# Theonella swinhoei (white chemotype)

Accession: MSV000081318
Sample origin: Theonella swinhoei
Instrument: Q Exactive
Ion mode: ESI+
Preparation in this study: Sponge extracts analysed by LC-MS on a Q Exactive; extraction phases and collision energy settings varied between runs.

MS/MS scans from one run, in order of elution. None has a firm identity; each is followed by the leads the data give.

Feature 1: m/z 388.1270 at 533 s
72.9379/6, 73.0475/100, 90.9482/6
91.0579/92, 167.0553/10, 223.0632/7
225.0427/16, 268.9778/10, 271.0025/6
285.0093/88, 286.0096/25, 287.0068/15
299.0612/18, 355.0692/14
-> Reads as siloxane background ion.

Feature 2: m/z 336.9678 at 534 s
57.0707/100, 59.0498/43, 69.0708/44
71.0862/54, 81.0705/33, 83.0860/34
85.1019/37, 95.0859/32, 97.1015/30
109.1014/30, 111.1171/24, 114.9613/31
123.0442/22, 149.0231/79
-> Fragments with one fitting formula: 123.0442 C7H7O2+, 111.1171 C8H15+, 109.1014 C8H13+, 97.1015 C7H13+, 95.0859 C7H11+, 85.1019 C6H13+, 83.0860 C6H11+, 81.0705 C6H9+, 71.0862 C5H11+, 69.0708 C5H9+, 59.0498 C3H7O+, 57.0707 C4H9+.

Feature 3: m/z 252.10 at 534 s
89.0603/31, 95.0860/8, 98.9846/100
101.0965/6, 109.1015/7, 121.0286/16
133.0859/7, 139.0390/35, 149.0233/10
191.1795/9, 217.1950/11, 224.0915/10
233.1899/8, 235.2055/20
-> Fragments with one fitting formula: 109.1015 C8H13+, 101.0965 C6H13O+, 95.0860 C7H11+, 89.0603 C4H9O2+. Possible markers: 89.0603 (polyethylene glycol unit).

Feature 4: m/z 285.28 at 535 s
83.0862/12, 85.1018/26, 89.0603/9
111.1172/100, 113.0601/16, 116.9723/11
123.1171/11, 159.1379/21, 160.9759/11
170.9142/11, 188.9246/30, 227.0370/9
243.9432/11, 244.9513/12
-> Fragments with one fitting formula: 111.1172 C8H15+, 89.0603 C4H9O2+, 85.1018 C6H13+, 83.0862 C6H11+.

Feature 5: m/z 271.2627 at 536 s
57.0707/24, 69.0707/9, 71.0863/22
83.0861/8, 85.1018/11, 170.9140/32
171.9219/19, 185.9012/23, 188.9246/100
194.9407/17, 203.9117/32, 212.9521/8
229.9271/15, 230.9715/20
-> Fragments with one fitting formula: 85.1018 C6H13+, 83.0861 C6H11+, 71.0863 C5H11+, 69.0707 C5H9+, 57.0707 C4H9+.

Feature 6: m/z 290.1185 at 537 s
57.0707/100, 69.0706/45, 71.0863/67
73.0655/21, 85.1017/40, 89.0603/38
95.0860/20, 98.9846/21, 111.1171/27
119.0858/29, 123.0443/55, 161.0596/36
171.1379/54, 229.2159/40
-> Fragments with one fitting formula: 123.0443 C7H7O2+, 119.0858 C9H11+, 111.1171 C8H15+, 95.0860 C7H11+, 89.0603 C4H9O2+, 85.1017 C6H13+, 73.0655 C4H9O+, 71.0863 C5H11+, 69.0706 C5H9+, 57.0707 C4H9+. Possible markers: 89.0603 (polyethylene glycol unit).

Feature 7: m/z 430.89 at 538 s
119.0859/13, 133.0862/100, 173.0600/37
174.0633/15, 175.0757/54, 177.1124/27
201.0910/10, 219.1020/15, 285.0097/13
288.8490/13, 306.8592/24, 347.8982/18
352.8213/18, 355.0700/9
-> Fragments with one fitting formula: 133.0862 C6H13O3+, 119.0859 C9H11+. Possible markers: 133.0862 (polyethylene glycol unit).

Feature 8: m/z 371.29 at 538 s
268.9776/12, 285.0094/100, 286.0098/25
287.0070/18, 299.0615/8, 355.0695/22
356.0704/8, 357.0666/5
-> Reads as siloxane background ion.

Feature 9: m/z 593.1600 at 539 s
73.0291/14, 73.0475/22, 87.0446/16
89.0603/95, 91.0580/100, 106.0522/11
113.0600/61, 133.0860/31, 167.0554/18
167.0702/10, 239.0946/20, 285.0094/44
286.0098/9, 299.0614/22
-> Reads as siloxane background ion. This scan alone may not settle the call.

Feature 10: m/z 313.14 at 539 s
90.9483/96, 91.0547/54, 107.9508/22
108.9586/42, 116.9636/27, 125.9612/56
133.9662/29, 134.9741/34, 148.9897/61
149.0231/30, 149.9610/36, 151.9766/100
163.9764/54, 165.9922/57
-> Fragments with one fitting formula: 91.0547 C7H7+. Possible markers: 91.0547 (benzyl or tropylium).

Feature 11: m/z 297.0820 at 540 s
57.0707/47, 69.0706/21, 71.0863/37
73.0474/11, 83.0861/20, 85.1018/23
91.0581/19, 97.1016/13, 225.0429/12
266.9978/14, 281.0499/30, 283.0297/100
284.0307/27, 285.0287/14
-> Fragments with one fitting formula: 85.1018 C6H13+, 83.0861 C6H11+, 71.0863 C5H11+, 69.0706 C5H9+, 57.0707 C4H9+.

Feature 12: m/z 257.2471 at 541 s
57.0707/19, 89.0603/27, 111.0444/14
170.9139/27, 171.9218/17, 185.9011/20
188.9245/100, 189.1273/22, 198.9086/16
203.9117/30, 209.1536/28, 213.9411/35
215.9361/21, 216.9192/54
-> Fragments with one fitting formula: 89.0603 C4H9O2+, 57.0707 C4H9+. Possible markers: 89.0603 (polyethylene glycol unit).

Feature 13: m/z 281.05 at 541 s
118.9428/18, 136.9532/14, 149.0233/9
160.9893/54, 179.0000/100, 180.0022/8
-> Likely iron adduct ion: FeC7H19N3O3S+.

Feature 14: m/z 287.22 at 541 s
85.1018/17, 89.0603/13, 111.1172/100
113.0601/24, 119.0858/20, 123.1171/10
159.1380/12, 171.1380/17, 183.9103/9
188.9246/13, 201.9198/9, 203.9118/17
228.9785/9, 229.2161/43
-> Fragments with one fitting formula: 123.1171 C9H15+, 85.1018 C6H13+.

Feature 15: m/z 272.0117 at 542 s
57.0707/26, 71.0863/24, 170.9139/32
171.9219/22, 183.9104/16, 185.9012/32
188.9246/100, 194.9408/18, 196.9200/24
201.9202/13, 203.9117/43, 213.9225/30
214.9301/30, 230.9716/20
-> Fragments with one fitting formula: 71.0863 C5H11+, 57.0707 C4H9+.

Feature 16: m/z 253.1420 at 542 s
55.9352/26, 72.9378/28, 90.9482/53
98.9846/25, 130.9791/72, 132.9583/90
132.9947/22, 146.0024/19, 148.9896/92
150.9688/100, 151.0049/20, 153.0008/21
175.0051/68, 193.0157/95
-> Unknown.

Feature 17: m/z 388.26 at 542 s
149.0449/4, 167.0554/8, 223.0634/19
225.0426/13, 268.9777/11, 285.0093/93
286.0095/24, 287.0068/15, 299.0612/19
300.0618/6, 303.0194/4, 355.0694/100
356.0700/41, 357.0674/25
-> Reads as siloxane background ion.

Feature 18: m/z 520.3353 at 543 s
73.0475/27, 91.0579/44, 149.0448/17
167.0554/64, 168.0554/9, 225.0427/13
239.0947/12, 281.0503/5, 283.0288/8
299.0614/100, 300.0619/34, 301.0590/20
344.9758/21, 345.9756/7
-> Reads as siloxane background ion.

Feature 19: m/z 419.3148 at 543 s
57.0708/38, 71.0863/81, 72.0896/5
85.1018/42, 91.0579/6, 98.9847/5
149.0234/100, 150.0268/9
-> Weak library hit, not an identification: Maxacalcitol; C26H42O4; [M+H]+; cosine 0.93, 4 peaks. Fragments with one fitting formula: 85.1018 C6H13+, 71.0863 C5H11+.

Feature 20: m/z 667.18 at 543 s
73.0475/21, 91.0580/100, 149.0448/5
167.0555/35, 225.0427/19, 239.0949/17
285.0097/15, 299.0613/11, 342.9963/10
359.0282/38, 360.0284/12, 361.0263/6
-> Reads as siloxane background ion.

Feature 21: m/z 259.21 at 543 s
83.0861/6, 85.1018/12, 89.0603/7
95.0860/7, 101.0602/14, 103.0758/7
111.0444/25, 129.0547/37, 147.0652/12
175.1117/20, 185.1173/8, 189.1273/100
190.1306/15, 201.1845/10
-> Fragments with one fitting formula: 85.1018 C6H13+, 83.0861 C6H11+.

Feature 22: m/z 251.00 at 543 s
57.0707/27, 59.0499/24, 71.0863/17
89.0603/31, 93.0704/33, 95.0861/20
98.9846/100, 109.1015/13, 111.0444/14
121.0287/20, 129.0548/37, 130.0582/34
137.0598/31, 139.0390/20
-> No confident match or formula.

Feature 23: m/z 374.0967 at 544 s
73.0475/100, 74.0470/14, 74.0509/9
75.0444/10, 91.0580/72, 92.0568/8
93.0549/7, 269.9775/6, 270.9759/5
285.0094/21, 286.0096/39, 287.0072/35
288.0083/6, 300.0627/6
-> Reads as metal adduct ion.

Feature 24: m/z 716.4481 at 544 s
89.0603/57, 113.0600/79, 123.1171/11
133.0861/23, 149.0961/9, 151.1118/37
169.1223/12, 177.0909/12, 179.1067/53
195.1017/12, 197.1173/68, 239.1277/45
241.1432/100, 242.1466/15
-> Fragments with one fitting formula: 123.1171 C9H15+, 113.0600 C6H9O2+, 89.0603 C4H9O2+. Possible markers: 89.0603 (polyethylene glycol unit).

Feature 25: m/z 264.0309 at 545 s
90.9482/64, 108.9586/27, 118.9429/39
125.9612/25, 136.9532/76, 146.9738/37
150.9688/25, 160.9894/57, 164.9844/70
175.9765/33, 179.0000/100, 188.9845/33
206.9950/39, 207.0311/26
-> Reads as inorganic or metal-containing ion.

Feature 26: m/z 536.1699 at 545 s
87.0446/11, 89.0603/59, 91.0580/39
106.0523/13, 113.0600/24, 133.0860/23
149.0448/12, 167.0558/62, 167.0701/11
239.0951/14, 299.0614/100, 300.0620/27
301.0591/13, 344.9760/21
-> Reads as siloxane background ion.

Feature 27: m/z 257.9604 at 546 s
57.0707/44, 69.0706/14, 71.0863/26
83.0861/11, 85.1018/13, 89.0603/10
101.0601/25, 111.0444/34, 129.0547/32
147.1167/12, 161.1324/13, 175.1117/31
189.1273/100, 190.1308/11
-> Fragments with one fitting formula: 57.0707 C4H9+.

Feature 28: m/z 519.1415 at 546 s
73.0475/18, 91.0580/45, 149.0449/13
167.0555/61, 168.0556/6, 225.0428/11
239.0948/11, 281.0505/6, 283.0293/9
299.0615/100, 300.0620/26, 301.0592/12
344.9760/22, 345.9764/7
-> Reads as siloxane background ion.

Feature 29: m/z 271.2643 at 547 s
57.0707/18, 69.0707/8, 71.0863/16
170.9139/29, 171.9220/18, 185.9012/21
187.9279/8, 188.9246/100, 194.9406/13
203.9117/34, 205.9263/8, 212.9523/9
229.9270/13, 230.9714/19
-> Fragments with one fitting formula: 71.0863 C5H11+, 69.0707 C5H9+, 57.0707 C4H9+.
